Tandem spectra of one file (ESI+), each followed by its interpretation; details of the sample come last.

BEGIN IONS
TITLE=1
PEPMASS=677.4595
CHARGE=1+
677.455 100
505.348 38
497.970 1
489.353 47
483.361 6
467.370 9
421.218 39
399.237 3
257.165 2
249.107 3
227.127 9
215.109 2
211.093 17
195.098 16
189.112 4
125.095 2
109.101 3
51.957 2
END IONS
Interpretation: Best ion formula, uncertain: C37H66NaO9+. Elutes at 681 s.
Peaks:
  677.455 precursor
  489.353 C28H50NaO5+
  421.218 C21H34NaO7+
  399.237 C21H35O7+
  227.127 C12H19O4+
  211.093 C9H16NaO4+
  195.098 C9H16NaO3+
  189.112 C9H17O4+
  125.095 C8H13O+
  109.101 C8H13+

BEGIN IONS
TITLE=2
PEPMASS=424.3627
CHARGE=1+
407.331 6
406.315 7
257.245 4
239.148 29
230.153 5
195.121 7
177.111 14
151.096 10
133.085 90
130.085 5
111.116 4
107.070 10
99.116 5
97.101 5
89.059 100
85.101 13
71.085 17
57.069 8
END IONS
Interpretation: [M+NH4]+ of C22H46O6; probably Laureth-5, CCCCCCCCCCCCOCCOCCOCCOCCOCCO or a near isomer. Elutes at 652 s.
Peaks:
  239.148 C10H23O6+
  195.121 C8H19O5+
  151.096 C6H15O4+
  107.070 C4H11O3+
  99.116 C7H15+
  97.101 C7H13+
  85.101 C6H13+
  71.085 C5H11+
  57.069 C4H9+
Structure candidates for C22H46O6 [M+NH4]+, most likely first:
  Laureth-5, CCCCCCCCCCCCOCCOCCOCCOCCOCCO 80%
  other 20%

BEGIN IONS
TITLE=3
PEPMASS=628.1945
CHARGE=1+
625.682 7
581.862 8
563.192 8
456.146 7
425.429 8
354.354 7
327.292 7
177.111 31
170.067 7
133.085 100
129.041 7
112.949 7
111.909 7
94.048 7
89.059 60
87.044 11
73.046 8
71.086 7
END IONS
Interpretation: Fragments with one fitting formula: 133.085 C6H13O3+, 89.059 C4H9O2+, 87.044 C4H7O2+, 71.086 C5H11+. Commonly read as 133.085 (polyethylene glycol unit), 89.059 (polyethylene glycol unit), though other structures fit. No confident formula. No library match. Elutes at 659 s.

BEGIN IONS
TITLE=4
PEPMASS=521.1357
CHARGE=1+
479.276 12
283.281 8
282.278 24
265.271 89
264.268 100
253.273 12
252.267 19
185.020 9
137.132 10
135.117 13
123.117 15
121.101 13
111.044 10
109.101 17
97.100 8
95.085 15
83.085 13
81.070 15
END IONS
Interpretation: Fragments with one fitting formula: 137.132 C10H17+, 111.044 C6H7O2+, 109.101 C8H13+, 97.100 C7H13+, 95.085 C7H11+, 83.085 C6H11+, 81.070 C6H9+. No confident formula. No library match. Elutes at 640 s.

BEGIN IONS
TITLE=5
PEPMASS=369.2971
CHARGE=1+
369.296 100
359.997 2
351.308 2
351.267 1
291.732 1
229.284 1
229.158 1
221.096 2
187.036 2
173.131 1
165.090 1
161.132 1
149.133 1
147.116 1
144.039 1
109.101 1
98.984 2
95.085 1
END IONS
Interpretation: Composition C20H42NaO4+; not identified further. Another ion of the same compound would help confirm this. Elutes at 646 s.

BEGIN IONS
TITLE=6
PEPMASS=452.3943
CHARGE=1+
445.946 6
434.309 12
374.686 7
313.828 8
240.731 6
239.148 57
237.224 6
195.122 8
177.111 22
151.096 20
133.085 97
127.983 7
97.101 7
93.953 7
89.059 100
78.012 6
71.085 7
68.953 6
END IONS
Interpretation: [M+NH4]+ of C24H50O6; probably CCCCCCCCCCCCCCOCCOCCOCCOCCOCCO or a near isomer. Likely class: Organooxygen compounds. Elutes at 644 s.
Peaks:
  239.148 C10H23O6+
  195.122 C8H19O5+
  151.096 C6H15O4+
  97.101 C7H13+
  71.085 C5H11+
Structure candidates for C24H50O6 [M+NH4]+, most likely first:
  CCCCCCCCCCCCCCOCCOCCOCCOCCOCCO 72%
  other 28%

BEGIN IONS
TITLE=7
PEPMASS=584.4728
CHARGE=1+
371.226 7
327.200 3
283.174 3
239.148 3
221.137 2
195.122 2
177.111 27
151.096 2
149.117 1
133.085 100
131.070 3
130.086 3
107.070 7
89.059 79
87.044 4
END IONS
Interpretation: Tentatively CCCCCCCCCCCCCCOCCOCCOCCOCCOCCOCCOCCOCCO or a related isomer (C30H62O9, [M+NH4]+). Elutes at 635 s.
Peaks:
  371.226 C16H35O9+
  177.111 C8H17O4+
  133.085 C6H13O3+
  107.070 C4H11O3+
  89.059 C4H9O2+
Structure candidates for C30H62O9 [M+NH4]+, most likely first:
  CCCCCCCCCCCCCCOCCOCCOCCOCCOCCOCCOCCOCCO 60%
  other 40%

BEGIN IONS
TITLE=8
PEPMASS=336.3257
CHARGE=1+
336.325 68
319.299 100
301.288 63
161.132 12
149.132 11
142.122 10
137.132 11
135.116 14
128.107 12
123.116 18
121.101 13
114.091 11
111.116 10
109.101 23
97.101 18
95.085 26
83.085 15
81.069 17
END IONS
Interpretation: Tentatively the lipid FA 22:2 amide (C22H41NO, [M+H]+). Elutes at 686 s.
Peaks:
  336.325 precursor
  319.299 C22H39O+ (loss of NH3)
  301.288 C22H37+ (loss of H2O + NH3)
  161.132 C12H17+
  149.132 C11H17+
  142.122 C8H16NO+
  137.132 C10H17+
  135.116 C10H15+
  128.107 C7H14NO+
  123.116 C9H15+
  121.101 C9H13+
  114.091 C6H12NO+
  111.116 C8H15+
  109.101 C8H13+
  97.101 C7H13+
  95.085 C7H11+
  83.085 C6H11+
  81.069 C6H9+

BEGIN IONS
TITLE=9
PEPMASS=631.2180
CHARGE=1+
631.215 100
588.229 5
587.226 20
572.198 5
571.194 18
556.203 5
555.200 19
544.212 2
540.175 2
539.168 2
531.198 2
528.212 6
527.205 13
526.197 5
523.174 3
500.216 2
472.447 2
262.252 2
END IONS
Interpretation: Ion C36H31N4O7+, likely [M+H]+ of C36H30N4O7; structure open. Elutes at 638 s.
Peaks:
  631.215 precursor
  587.226 C35H31N4O5+ (loss of CO2)
  571.194 C34H27N4O5+ (loss of C2H4O2)
  555.200 C34H27N4O4+ (loss of C2H4O3)
  540.175 C30H26N3O7+ (loss of C6H5N)
  539.168 C33H23N4O4+ (loss of C3H8O3)
  523.174 C33H23N4O3+
Structure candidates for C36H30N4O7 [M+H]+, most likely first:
  C=CC1=C(C(=O)OC)c2cc3[nH]c(cc4nc(c5c6[nH]c(cc1n2)c(C)c6C(=O)C5C(=O)OC)C(C=CC(=O)O)=C4C)c(C)c3C=C 22%
  other 78%

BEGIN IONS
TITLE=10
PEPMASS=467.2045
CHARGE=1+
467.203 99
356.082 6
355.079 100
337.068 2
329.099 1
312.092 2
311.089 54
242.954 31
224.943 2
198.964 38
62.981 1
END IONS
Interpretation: Formula candidates: C19H35N2O9S+ (score 0.24, explains 86%). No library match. Elutes at 635 s.

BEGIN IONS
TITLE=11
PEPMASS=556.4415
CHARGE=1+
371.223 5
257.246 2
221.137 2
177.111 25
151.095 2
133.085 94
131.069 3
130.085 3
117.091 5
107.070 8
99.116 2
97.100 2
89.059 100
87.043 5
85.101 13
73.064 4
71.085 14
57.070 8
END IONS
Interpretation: Tentatively Octaethylene glycol monododecyl ether, CCCCCCCCCCCCOCCOCCOCCOCCOCCOCCOCCOCCO or a related isomer (C28H58O9, [M+NH4]+). Elutes at 662 s.
Peaks:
  177.111 C8H17O4+
  133.085 C6H13O3+
  117.091 C6H13O2+
  107.070 C4H11O3+
  89.059 C4H9O2+
  87.043 C4H7O2+
  85.101 C6H13+
  71.085 C5H11+
  57.070 C4H9+
Structure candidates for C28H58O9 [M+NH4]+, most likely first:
  Octaethylene glycol monododecyl ether, CCCCCCCCCCCCOCCOCCOCCOCCOCCOCCOCCOCCO 57%
  other 43%

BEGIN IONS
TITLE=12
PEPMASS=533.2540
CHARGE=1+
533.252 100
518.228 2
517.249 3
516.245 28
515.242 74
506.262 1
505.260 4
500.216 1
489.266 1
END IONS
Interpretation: Best ion formula, uncertain: C33H33N4O3+. Elutes at 648 s.
Peaks:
  533.252 precursor
  515.242 C33H31N4O2+ (loss of H2O)

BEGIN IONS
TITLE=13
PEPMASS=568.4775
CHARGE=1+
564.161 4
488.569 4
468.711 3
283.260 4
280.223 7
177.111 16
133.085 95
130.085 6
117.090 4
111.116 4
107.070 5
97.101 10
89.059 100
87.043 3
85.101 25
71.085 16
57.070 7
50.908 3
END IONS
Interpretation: Tentatively CCCCCCCCCCCCCCCCOCCOCCOCCOCCOCCOCCOCCO or a related isomer (C30H62O8, [M+NH4]+). Elutes at 668 s.
Peaks:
  111.116 C8H15+
  107.070 C4H11O3+
  97.101 C7H13+
  85.101 C6H13+
  71.085 C5H11+
  57.070 C4H9+
Structure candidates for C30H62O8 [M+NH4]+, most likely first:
  CCCCCCCCCCCCCCCCOCCOCCOCCOCCOCCOCCOCCO 64%
  other 36%

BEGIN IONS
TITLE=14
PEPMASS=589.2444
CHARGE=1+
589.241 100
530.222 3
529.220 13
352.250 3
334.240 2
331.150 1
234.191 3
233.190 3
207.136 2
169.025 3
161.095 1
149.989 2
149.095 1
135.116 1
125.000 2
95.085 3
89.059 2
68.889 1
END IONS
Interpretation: Precursor loses C2H4O2 to 529.220. Fragments with one fitting formula: 149.095 C10H13O+, 95.085 C7H11+, 89.059 C4H9O2+. Commonly read as 89.059 (polyethylene glycol unit), though other structures fit. No confident formula. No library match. Elutes at 642 s.

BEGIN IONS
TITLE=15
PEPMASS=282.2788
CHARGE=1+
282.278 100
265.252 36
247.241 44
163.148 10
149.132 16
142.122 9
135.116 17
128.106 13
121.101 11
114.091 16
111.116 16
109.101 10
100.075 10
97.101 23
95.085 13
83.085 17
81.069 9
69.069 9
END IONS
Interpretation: Tentatively the lipid FA 18:1 amide (C18H35NO, [M+H]+). Elutes at 632 s.
Peaks:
  282.278 precursor
  265.252 C18H33O+ (loss of NH3)
  247.241 C18H31+ (loss of H2O + NH3)
  149.132 C11H17+
  142.122 C8H16NO+
  135.116 C10H15+
  128.106 C7H14NO+
  121.101 C9H13+
  114.091 C6H12NO+
  111.116 C8H15+
  109.101 C8H13+
  100.075 C5H10NO+
  97.101 C7H13+
  95.085 C7H11+
  83.085 C6H11+
  81.069 C6H9+
  69.069 C5H9+

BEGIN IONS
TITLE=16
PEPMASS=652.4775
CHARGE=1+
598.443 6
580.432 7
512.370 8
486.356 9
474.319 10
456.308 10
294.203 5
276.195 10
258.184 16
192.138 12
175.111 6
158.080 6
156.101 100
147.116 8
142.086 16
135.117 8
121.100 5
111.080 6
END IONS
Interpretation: Best ion formula, uncertain: C37H66NO8+. Elutes at 649 s.
Peaks:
  598.443 C37H60NO5+ (loss of 3 H2O)
  580.432 C37H58NO4+ (loss of H8O4)
  276.195 C17H26NO2+
  258.184 C17H24NO+
  192.138 C12H18NO+
  175.111 C12H15O+
  158.080 C7H12NO3+
  156.101 C8H14NO2+
  147.116 C11H15+
  142.086 C7H12NO2+
  135.117 C10H15+
  121.100 C9H13+
  111.080 C7H11O+

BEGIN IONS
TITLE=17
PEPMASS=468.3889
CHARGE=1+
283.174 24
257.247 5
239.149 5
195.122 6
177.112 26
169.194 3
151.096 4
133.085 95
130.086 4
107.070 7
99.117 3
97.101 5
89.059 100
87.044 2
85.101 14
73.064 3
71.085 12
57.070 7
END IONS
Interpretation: Ion C24H54NO7+, likely [M+NH4]+ of C24H50O7; structure open. Likely class: Organooxygen compounds. Elutes at 658 s.
Peaks:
  283.174 C12H27O7+
  257.247 C16H33O2+
  239.149 C10H23O6+
  195.122 C8H19O5+
  151.096 C6H15O4+
  107.070 C4H11O3+
  97.101 C7H13+
  85.101 C6H13+
  71.085 C5H11+
  57.070 C4H9+
Structure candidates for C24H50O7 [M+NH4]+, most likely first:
  Hexaethylene glycol monododecyl ether, CCCCCCCCCCCCOCCOCCOCCOCCOCCOCCO 38%
  CCCCCCCCCCC(C)OCCOCCOCCOCCOCCOCCO (in silico) 5%
  other 57%

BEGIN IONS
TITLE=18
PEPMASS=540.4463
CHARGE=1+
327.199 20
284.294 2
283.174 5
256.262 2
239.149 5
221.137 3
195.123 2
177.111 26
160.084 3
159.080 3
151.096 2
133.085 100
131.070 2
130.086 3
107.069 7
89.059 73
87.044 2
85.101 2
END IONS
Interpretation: Tentatively CCCCCCCCCCCCCCOCCOCCOCCOCCOCCOCCOCCO or a related isomer (C28H58O8, [M+NH4]+). Elutes at 639 s.
Peaks:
  327.199 C14H31O8+
  283.174 C12H27O7+
  239.149 C10H23O6+
  107.069 C4H11O3+
Structure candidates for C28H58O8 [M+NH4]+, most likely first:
  CCCCCCCCCCCCCCOCCOCCOCCOCCOCCOCCOCCO 59%
  other 41%

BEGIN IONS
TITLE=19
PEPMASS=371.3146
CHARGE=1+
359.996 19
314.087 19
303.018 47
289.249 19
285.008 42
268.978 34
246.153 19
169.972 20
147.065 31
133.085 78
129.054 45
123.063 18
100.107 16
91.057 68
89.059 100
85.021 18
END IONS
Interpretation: Best ion formula, uncertain: C22H43O4+. Elutes at 676 s.

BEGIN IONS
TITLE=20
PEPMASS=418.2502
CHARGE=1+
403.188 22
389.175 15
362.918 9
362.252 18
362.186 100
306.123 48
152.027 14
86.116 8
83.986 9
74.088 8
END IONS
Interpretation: Precursor loses C4H8 to 362.186. Formula candidates: C24H37NO3P+ (score 0.09, explains 37%). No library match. Elutes at 647 s.

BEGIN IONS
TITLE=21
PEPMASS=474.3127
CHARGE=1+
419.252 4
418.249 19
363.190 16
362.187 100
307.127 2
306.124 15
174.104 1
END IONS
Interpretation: Best ion formula, uncertain: C28H45NO3P+. Elutes at 646 s.
Peaks:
  418.249 C24H37NO3P+ (loss of C4H8)
  362.187 C20H29NO3P+
  306.124 C16H21NO3P+
Structure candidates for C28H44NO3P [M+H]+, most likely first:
  CC(C)(C)c1ccc(OP(N)(=O)Oc2ccc(C(C)(C)C)cc2C(C)(C)C)c(C(C)(C)C)c1 (in silico) 13%
  other 87%

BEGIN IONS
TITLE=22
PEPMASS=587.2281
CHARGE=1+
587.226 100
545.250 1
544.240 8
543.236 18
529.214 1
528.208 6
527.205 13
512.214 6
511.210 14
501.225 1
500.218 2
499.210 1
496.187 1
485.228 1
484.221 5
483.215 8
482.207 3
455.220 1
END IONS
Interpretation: Best ion formula, uncertain: C35H31N4O5+. This scan alone may not settle the call. Elutes at 649 s.
Peaks:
  587.226 precursor
  543.236 C34H31N4O3+ (loss of CO2)
  527.205 C33H27N4O3+ (loss of C2H4O2)
  511.210 C33H27N4O2+ (loss of C2H4O3)
  501.225 C32H29N4O2+ (loss of C3H2O3)
  499.210 C32H27N4O2+ (loss of C3H4O3)
  496.187 C34H26NO3+ (loss of CH5N3O2)
Structure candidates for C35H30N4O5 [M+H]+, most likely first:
  C=CC1=C(C)c2cc3[nH]c(c(C=CC(=O)O)c3C)c3c4nc(cc5[nH]c(cc1n2)c(C)c5C=C)C(C)=C4C(=O)C3C(=O)OC 27%
  other 73%

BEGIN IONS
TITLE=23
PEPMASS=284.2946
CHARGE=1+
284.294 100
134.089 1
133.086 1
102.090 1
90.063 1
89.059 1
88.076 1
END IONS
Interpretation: Composition C18H38NO+; not identified further. This scan alone may not settle the call. Elutes at 659 s.

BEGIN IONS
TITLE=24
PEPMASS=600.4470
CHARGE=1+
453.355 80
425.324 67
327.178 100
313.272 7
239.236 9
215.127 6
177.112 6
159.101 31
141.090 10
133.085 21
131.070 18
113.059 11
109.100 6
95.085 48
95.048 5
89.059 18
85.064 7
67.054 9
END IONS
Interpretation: Best ion formula, uncertain: C33H62NO8+. Elutes at 673 s.
Peaks:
  453.355 C27H49O5+
  425.324 C25H45O5+
  327.178 C17H27O6+
  313.272 C19H37O3+
  239.236 C16H31O+
  215.127 C11H19O4+
  159.101 C8H15O3+
  141.090 C8H13O2+
  131.070 C6H11O3+
  113.059 C6H9O2+
  109.100 C8H13+
  95.085 C7H11+
  95.048 C6H7O+
  85.064 C5H9O+
  67.054 C5H7+

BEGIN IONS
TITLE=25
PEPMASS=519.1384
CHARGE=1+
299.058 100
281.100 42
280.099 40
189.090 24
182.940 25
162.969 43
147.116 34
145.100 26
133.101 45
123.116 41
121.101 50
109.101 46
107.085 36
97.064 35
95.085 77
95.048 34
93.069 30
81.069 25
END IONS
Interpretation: Likely siloxane background ion. This scan alone may not settle the call. Elutes at 640 s.

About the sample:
Source given for the study: environmental samples
Mass spectrometer: LTQ Orbitrap Elite
Run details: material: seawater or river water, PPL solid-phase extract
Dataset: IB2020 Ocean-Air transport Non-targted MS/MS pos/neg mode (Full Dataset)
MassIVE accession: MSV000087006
